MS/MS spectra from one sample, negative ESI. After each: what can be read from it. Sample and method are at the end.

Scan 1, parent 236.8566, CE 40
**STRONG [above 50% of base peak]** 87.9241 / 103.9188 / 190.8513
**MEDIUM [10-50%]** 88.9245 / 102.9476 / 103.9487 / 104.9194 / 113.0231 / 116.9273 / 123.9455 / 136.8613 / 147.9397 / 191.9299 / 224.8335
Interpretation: Likely inorganic or metal-containing ion. The spectrum may be mixed. Elutes at 71 s.

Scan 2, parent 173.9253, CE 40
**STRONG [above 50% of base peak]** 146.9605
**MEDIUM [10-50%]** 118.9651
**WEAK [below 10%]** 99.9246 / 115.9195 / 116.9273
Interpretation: Likely inorganic or metal-containing ion. Elutes at 71 s.

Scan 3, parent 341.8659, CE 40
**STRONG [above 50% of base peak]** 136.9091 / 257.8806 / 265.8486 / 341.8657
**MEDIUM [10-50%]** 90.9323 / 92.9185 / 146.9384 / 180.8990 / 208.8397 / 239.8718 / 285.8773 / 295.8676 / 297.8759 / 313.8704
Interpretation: Likely inorganic or metal-containing ion. Elutes at 71 s.

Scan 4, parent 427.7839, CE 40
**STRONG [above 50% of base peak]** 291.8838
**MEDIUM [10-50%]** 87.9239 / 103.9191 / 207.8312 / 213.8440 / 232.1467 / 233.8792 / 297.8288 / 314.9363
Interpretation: Likely inorganic or metal-containing ion. The spectrum may be mixed. Elutes at 71 s.

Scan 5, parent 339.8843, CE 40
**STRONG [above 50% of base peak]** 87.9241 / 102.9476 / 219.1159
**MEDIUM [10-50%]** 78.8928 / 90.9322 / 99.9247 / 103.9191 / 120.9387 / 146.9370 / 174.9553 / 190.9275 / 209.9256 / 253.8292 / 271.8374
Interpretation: Likely inorganic or metal-containing ion. Elutes at 72 s.

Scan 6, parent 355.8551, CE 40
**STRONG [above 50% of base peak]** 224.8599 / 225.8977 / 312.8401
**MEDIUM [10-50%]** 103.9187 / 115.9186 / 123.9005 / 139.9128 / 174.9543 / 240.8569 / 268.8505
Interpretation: Likely inorganic or metal-containing ion. Elutes at 72 s.

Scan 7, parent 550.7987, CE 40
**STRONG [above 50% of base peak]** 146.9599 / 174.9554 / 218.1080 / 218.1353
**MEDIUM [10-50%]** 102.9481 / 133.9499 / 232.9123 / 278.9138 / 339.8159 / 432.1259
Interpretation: Likely inorganic or metal-containing ion. Elutes at 73 s.

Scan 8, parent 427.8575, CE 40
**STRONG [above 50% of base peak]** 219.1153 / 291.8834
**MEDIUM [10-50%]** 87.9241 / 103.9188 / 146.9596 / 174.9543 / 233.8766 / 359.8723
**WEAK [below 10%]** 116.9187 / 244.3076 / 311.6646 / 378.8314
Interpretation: Likely inorganic or metal-containing ion. Elutes at 73 s.

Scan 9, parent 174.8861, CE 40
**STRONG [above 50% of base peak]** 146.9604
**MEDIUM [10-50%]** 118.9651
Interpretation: Likely inorganic or metal-containing ion. The spectrum may be mixed. Elutes at 73 s.

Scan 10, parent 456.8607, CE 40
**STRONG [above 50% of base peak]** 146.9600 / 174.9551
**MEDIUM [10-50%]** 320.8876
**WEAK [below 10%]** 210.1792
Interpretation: Likely inorganic or metal-containing ion. Elutes at 74 s.

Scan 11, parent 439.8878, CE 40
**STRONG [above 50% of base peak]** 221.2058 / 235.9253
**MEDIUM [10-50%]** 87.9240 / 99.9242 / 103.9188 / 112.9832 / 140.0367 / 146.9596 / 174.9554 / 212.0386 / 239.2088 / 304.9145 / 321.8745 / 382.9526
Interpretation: Likely inorganic or metal-containing ion. Elutes at 74 s.

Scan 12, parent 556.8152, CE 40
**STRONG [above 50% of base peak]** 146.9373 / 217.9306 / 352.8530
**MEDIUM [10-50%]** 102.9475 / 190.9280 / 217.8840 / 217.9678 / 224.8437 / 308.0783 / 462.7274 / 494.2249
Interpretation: Likely inorganic or metal-containing ion. Elutes at 75 s.

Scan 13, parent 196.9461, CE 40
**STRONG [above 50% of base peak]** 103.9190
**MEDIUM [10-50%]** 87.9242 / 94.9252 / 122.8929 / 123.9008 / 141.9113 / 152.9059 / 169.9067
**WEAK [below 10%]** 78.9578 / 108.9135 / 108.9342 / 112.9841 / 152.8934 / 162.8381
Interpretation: Likely inorganic or metal-containing ion. The spectrum may be mixed. Elutes at 75 s.

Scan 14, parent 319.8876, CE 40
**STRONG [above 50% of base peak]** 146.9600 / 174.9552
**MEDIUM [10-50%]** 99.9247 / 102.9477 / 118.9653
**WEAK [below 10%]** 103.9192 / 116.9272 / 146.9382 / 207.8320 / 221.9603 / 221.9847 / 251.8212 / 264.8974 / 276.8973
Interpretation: Likely inorganic or metal-containing ion. Elutes at 76 s.

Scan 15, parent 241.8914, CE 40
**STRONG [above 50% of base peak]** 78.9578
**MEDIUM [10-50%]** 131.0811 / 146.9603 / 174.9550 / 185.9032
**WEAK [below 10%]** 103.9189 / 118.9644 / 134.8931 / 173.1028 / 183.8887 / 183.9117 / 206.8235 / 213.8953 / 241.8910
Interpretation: Likely inorganic or metal-containing ion. Elutes at 76 s.

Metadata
Sample origin: Edwardsiella tarda
Acquired on: Agilent 6470A
Strain: ATCC 15947
Treatment: exogenous L-arginine
Time: 5 h
Material: Bacterial cells
Medium: M9 minimal medium
This injection: sample source: Wild-type
Study: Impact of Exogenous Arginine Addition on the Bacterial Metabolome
